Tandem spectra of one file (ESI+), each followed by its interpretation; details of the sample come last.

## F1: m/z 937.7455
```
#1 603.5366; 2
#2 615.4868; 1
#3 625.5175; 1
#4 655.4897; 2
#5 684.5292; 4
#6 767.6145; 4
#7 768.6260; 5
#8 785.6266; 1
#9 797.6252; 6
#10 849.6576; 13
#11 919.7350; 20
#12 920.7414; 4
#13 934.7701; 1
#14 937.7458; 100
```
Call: Ion formula probably C57H102NaO8+. RT = 557 s.
Annotated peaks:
- 615.4868 C35H67O8+
- 655.4897 C39H68NaO6+
- 684.5292 C41H73NaO6+•
- 767.6145 C47H84NaO6+
- 797.6252 C48H86NaO7+
- 849.6576 C52H90NaO7+
- 919.7350 C57H100NaO7+
- 920.7414 C57H101NaO7+•
- 937.7458 C57H102NaO8+ (precursor)

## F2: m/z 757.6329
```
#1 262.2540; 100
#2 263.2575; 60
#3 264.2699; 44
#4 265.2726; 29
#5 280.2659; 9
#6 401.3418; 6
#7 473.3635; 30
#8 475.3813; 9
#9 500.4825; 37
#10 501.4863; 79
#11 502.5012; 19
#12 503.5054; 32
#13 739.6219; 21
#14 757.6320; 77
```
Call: Ion formula probably C48H85O6+. This ion alone may not settle the call. RT = 559 s

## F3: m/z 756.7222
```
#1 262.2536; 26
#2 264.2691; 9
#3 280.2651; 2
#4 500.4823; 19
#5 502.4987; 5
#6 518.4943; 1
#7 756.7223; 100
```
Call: A weak lead: Cer 50:4;O2, C50H93NO3, [M+H]+. RT = 560 s.
Annotated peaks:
- 262.2536 C18H32N+
- 264.2691 C18H34N+
- 280.2651 C18H34NO+
- 500.4823 C34H62NO+
- 502.4987 C34H64NO+
- 756.7223 C50H94NO3+ (precursor)

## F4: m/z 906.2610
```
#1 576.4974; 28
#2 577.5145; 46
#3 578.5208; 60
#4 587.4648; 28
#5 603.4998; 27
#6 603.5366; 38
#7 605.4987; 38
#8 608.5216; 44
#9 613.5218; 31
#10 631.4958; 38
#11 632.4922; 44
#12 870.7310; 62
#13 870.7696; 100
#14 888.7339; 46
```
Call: Likely siloxane background ion. This scan alone may not settle the call. RT = 561 s

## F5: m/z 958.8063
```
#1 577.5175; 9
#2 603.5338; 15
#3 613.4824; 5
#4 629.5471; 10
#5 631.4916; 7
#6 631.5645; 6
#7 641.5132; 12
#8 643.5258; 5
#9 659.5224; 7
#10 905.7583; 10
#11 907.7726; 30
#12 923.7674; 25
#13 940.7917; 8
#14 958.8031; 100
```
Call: Ion formula probably C59H108NO8+. RT = 562 s.
Annotated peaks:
- 577.5175 C37H69O4+
- 603.5338 C39H71O4+
- 613.4824 C39H65O5+
- 631.4916 C39H67O6+
- 631.5645 C41H75O4+
- 641.5132 C41H69O5+
- 659.5224 C41H71O6+
- 905.7583 C59H101O6+
- 923.7674 C59H103O7+
- 958.8031 C59H108NO8+ (precursor)

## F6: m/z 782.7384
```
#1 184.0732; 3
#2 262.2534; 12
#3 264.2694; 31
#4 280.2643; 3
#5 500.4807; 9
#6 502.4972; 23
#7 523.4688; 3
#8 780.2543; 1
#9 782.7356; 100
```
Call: Likely formula C52H95NO3 ([M+H]+, ion C52H96NO3+). RT = 563 s.
Annotated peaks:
- 262.2534 C18H32N+
- 264.2694 C18H34N+
- 280.2643 C18H34NO+
- 500.4807 C34H62NO+
- 502.4972 C34H64NO+
- 782.7356 C52H96NO3+ (precursor)

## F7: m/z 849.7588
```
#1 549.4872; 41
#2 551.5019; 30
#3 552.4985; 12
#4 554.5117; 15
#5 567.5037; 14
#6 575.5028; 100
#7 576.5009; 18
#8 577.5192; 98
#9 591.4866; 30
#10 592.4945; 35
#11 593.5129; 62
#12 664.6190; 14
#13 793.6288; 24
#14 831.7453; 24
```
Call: Ion formula probably C53H101O7+. This ion alone may not settle the call. RT = 564 s.
Annotated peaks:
- 549.4872 C35H65O4+
- 551.5019 C35H67O4+
- 575.5028 C37H67O4+
- 577.5192 C37H69O4+
- 593.5129 C37H69O5+
- 831.7453 C53H99O6+

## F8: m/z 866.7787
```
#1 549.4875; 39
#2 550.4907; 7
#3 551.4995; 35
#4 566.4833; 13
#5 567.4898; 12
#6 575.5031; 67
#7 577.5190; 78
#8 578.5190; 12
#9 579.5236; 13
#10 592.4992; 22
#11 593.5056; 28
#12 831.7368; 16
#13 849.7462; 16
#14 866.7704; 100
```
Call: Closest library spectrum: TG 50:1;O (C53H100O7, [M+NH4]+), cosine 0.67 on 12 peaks; too weak to name it. Formula: undetermined. RT = 564 s

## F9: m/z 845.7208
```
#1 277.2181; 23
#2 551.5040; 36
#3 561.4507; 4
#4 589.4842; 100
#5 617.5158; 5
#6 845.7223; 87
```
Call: Ion formula probably C53H97O7+. RT = 566 s.
Annotated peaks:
- 277.2181 C18H29O2+
- 551.5040 C35H67O4+
- 589.4842 C37H65O5+
- 617.5158 C39H69O5+
- 845.7223 C53H97O7+ (precursor)

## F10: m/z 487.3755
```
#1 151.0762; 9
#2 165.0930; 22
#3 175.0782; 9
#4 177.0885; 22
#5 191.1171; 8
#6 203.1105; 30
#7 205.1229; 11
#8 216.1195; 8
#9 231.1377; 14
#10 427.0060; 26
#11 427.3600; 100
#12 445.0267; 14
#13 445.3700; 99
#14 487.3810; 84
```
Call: Ion formula probably C31H51O4+. This scan alone may not settle the call. RT = 567 s.
Annotated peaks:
- 151.0762 C9H11O2+
- 205.1229 C13H17O2+
- 231.1377 C15H19O2+
- 427.3600 C29H47O2+
- 445.3700 C29H49O3+
- 487.3810 C31H51O4+ (precursor)

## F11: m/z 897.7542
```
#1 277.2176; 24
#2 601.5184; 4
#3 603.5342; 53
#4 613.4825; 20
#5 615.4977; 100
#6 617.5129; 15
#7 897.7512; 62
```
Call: Ion formula probably C57H101O7+. This ion alone may not settle the call. RT = 569 s.
Annotated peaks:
- 277.2176 C18H29O2+
- 603.5342 C39H71O4+
- 613.4825 C39H65O5+
- 615.4977 C39H67O5+
- 617.5129 C39H69O5+
- 897.7512 C57H101O7+ (precursor)

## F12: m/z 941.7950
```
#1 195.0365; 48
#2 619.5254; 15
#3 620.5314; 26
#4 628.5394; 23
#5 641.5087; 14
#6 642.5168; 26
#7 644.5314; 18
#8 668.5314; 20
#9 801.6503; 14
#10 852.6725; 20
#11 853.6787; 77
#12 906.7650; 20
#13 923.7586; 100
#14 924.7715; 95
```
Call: Ion formula probably C59H106NO7+. What was isolated is the M+1 isotope of that ion. RT = 569 s

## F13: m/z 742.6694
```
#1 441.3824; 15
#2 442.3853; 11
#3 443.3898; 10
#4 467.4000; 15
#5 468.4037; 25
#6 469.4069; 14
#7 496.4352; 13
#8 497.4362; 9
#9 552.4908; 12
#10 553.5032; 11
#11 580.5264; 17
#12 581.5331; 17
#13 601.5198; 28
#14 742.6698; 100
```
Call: Ion formula probably C48H88NO4+. RT = 570 s.
Annotated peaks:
- 443.3898 C30H51O2+
- 468.4037 C28H54NO4+
- 469.4069 C32H53O2+
- 496.4352 C30H58NO4+
- 497.4362 C34H57O2+
- 552.4908 C38H64O2+•
- 580.5264 C40H68O2+•
- 581.5331 C40H69O2+
- 601.5198 C39H69O4+
- 742.6698 C48H88NO4+ (precursor)

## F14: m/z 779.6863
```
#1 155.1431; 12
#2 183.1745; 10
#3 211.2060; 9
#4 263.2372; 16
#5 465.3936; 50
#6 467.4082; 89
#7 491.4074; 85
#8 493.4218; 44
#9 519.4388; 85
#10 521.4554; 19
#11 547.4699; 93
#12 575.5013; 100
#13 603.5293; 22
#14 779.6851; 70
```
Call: Ion formula probably C47H91N2O6+. This ion alone may not settle the call. RT = 571 s.
Annotated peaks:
- 155.1431 C10H19O+
- 183.1745 C12H23O+
- 211.2060 C14H27O+
- 263.2372 C18H31O+
- 467.4082 C29H55O4+
- 491.4074 C26H55N2O6+
- 493.4218 C26H57N2O6+
- 519.4388 C28H59N2O6+
- 547.4699 C30H63N2O6+
- 603.5293 C34H71N2O6+
- 779.6851 C47H91N2O6+ (precursor)

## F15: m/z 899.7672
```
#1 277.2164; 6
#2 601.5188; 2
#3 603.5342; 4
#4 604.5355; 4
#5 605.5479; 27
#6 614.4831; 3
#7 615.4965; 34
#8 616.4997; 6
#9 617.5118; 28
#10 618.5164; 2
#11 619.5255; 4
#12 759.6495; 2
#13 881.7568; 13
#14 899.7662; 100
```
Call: Ion formula probably C57H103O7+. This ion alone may not settle the call. RT = 571 s.
Annotated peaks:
- 277.2164 C18H29O2+
- 601.5188 C39H69O4+
- 603.5342 C39H71O4+
- 615.4965 C39H67O5+
- 617.5118 C39H69O5+
- 759.6495 C48H87O6+
- 881.7568 C57H101O6+
- 899.7662 C57H103O7+ (precursor)

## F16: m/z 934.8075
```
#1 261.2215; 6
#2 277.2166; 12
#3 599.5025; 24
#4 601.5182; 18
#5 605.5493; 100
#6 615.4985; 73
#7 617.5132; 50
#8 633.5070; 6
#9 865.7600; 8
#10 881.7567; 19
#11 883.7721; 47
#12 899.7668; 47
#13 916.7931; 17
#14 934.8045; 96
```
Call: Ion formula probably C57H108NO8+. RT = 571 s.
Annotated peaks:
- 261.2215 C18H29O+
- 277.2166 C18H29O2+
- 601.5182 C39H69O4+
- 605.5493 C39H73O4+
- 617.5132 C39H69O5+
- 633.5070 C39H69O6+
- 881.7567 C57H101O6+
- 899.7668 C57H103O7+
- 916.7931 C57H106NO7+
- 934.8045 C57H108NO8+ (precursor)

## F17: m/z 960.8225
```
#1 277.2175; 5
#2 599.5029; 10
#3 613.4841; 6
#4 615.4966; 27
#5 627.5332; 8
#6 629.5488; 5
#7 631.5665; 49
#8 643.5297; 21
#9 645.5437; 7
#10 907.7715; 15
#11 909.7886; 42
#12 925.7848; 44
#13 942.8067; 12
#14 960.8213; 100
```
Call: Likely formula C59H106O8 ([M+NH4]+, ion C59H110NO8+). Likely class: Glycerolipids. RT = 572 s.
Annotated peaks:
- 277.2175 C18H29O2+
- 599.5029 C39H67O4+
- 615.4966 C39H67O5+
- 627.5332 C41H71O4+
- 629.5488 C41H73O4+
- 631.5665 C41H75O4+
- 643.5297 C41H71O5+
- 645.5437 C41H73O5+
- 925.7848 C59H105O7+
- 960.8213 C59H110NO8+ (precursor)

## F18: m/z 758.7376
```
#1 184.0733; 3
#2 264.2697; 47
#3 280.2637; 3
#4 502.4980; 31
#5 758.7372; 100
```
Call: Ion formula probably C50H96NO3+. This ion alone may not settle the call. RT = 573 s.
Annotated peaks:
- 264.2697 C18H34N+
- 280.2637 C18H34NO+
- 502.4980 C34H64NO+
- 758.7372 C50H96NO3+ (precursor)

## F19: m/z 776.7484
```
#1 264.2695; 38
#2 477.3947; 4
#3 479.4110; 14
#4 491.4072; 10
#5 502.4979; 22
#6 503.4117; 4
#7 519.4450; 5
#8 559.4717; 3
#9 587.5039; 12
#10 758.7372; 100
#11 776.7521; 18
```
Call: [M+H]+ of C50H97NO4; a weak lead is CCCCCCCCCCCCCC=CC(O)C(COC(=O)CCCCCCCCCCCCCCC)NC(=O)CCCCCCCCCCCCCCC or something close to it. Likely class: Fatty Acyls. RT = 576 s.
Annotated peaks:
- 264.2695 C18H34N+
- 479.4110 C30H55O4+
- 502.4979 C34H64NO+
- 758.7372 C50H96NO3+
- 776.7521 C50H98NO4+ (precursor)
Ranked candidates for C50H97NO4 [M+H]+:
- CCCCCCCCCCCCCC=CC(O)C(COC(=O)CCCCCCCCCCCCCCC)NC(=O)CCCCCCCCCCCCCCC (67%)
- CCCCCCCCCCCCCC=CC(O)C(CO)N(C(=O)CCCCCCCCCCCCCCC)C(=O)CCCCCCCCCCCCCCC (4%)
- something else (29%)

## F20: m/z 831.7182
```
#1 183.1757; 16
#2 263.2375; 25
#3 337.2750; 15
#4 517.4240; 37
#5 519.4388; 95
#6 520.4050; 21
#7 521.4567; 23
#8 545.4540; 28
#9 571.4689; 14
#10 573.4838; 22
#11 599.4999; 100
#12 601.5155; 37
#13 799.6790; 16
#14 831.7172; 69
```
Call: Ion formula probably C51H95N2O6+. This ion alone may not settle the call. RT = 579 s.
Annotated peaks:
- 183.1757 C12H23O+
- 263.2375 C18H31O+
- 337.2750 C21H37O3+
- 545.4540 C30H61N2O6+
- 571.4689 C32H63N2O6+
- 573.4838 C32H65N2O6+
- 599.4999 C34H67N2O6+
- 601.5155 C34H69N2O6+
- 831.7172 C51H95N2O6+ (precursor)

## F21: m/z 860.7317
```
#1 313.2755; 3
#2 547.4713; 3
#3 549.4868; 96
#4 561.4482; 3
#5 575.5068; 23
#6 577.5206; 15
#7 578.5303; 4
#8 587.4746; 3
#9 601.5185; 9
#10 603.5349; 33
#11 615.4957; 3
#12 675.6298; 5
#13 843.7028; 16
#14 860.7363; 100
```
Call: Ion formula probably C53H98NO7+. RT = 579 s.
Annotated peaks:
- 549.4868 C35H65O4+
- 575.5068 C37H67O4+
- 577.5206 C37H69O4+
- 601.5185 C39H69O4+
- 603.5349 C39H71O4+
- 675.6298 C44H83O4+
- 860.7363 C53H98NO7+ (precursor)

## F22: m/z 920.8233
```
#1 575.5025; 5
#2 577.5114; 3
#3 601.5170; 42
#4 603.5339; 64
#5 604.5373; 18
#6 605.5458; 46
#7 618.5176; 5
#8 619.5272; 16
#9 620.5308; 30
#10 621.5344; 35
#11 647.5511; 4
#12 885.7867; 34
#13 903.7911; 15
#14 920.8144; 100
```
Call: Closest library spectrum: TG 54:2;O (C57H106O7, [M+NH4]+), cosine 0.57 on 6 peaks; too weak to name it. Formula: undetermined. Neutral losses: H2O + NH3 to 885.7867. RT = 582 s

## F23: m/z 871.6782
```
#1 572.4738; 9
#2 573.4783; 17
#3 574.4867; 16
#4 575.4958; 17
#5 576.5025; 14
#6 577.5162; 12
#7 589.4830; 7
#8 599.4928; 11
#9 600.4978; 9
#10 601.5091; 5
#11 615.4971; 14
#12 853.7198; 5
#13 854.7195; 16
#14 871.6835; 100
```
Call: The ion is C55H92NaO6+. This ion alone may not settle the call. RT = 584 s

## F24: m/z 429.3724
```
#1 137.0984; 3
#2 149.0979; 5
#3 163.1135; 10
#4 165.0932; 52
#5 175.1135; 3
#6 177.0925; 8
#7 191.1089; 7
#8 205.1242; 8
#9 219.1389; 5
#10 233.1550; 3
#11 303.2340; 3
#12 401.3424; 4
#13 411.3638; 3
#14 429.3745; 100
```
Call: The ion is C29H49O2+. This scan alone may not settle the call. RT = 585 s

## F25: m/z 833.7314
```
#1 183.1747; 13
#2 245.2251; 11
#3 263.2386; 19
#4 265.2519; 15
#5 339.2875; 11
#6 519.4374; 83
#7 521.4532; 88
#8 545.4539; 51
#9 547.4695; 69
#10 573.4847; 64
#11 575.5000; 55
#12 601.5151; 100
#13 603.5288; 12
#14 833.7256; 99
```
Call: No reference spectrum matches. Formula: undetermined. RT = 591 s

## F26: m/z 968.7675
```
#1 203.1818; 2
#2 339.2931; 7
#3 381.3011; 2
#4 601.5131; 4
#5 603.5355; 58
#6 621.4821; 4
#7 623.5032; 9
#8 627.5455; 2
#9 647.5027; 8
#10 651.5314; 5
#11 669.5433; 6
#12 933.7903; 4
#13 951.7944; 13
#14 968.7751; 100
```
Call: Ion formula probably C63H102NO6+. RT = 594 s.
Annotated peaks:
- 339.2931 C24H37N+•
- 603.5355 C39H71O4+
- 623.5032 C41H67O4+
- 647.5027 C43H67O4+
- 669.5433 C43H73O5+
- 968.7751 C63H102NO6+ (precursor)

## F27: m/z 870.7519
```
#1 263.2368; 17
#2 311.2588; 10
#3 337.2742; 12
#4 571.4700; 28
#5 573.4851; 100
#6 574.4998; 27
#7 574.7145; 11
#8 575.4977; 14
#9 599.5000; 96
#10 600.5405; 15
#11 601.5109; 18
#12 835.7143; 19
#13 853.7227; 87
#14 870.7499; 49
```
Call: The ion is C55H100NO6+. RT = 597 s

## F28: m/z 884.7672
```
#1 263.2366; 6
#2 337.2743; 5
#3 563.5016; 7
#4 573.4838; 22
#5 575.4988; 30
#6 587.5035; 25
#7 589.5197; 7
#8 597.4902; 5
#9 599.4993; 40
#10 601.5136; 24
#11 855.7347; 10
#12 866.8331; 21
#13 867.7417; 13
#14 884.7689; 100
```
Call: The ion is C56H102NO6+. RT = 609 s

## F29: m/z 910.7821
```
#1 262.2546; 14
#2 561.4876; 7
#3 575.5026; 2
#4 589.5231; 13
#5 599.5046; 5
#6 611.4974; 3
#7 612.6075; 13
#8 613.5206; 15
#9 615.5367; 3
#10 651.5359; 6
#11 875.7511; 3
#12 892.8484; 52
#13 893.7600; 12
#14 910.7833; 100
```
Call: The ion is C58H104NO6+. Likely class: Glycerolipids. RT = 611 s.
Annotated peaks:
- 262.2546 C18H32N+
- 561.4876 C36H65O4+
- 575.5026 C37H67O4+
- 599.5046 C39H67O4+
- 612.6075 C42H78NO+
- 613.5206 C40H69O4+
- 615.5367 C40H71O4+
- 651.5359 C43H71O4+
- 875.7511 C58H99O5+
- 893.7600 C58H101O6+
- 910.7833 C58H104NO6+ (precursor)

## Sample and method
Organism: Rattus norvegicus
Study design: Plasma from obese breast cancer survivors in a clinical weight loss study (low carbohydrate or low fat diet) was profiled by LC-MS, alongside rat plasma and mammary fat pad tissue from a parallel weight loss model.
Sample: material: mammary gland fat pad; method: QTOF positive mode
Study: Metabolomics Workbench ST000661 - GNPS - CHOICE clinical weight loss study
